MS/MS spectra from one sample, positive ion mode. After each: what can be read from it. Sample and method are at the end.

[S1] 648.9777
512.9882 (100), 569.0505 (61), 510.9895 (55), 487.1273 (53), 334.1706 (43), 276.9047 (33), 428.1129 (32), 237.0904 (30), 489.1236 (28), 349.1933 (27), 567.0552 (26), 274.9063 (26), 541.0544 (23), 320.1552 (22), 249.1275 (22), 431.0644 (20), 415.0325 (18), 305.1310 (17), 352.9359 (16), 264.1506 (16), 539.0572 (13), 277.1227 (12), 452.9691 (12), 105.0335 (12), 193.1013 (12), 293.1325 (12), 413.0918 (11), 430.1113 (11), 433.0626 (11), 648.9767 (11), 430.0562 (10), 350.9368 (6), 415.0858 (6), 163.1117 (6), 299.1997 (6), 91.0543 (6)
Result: Fragments with one fitting formula: 163.1117 C11H15O+, 91.0543 C7H7+. No formula scored well. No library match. Retention 11.6 min.

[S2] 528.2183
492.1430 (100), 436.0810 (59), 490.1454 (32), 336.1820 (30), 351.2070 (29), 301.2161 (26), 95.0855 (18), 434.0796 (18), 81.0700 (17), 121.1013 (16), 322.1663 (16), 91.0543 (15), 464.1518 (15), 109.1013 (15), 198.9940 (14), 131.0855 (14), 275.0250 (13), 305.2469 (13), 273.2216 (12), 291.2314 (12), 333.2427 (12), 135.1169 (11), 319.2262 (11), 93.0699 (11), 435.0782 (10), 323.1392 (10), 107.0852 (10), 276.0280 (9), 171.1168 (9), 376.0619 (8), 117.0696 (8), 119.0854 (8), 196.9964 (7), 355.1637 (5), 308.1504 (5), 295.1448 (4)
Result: Fragments with one fitting formula: 171.1168 C13H15+, 135.1169 C10H15+, 131.0855 C10H11+, 121.1013 C9H13+, 119.0854 C9H11+, 117.0696 C9H9+, 109.1013 C8H13+, 107.0852 C8H11+, 95.0855 C7H11+, 93.0699 C7H9+, 91.0543 C7H7+, 81.0700 C6H9+. Commonly read as 91.0543 (benzyl or tropylium), though other structures fit. No formula scored well. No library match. Retention 11.1 min.

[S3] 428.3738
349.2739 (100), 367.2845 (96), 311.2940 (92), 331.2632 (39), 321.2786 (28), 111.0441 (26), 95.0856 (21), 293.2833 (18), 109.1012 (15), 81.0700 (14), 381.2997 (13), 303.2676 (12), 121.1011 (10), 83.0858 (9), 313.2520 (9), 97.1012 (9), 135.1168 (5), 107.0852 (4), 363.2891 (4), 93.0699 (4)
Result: Ion C25H50NO4+, likely [M+NH4]+ of C25H46O4; structure open. Much of the strong signal is not assigned to this ion. Retention 11.4 min.

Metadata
Source given for the study: environmental samples
Acquired on: Q Exactive
Study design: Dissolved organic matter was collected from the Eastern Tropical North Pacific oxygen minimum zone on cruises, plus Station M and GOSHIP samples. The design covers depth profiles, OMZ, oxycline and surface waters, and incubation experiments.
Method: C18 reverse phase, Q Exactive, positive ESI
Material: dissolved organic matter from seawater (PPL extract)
Extract: solid phase extraction (PPL), methanol
Project: Lab ETNP 2017 and 2018
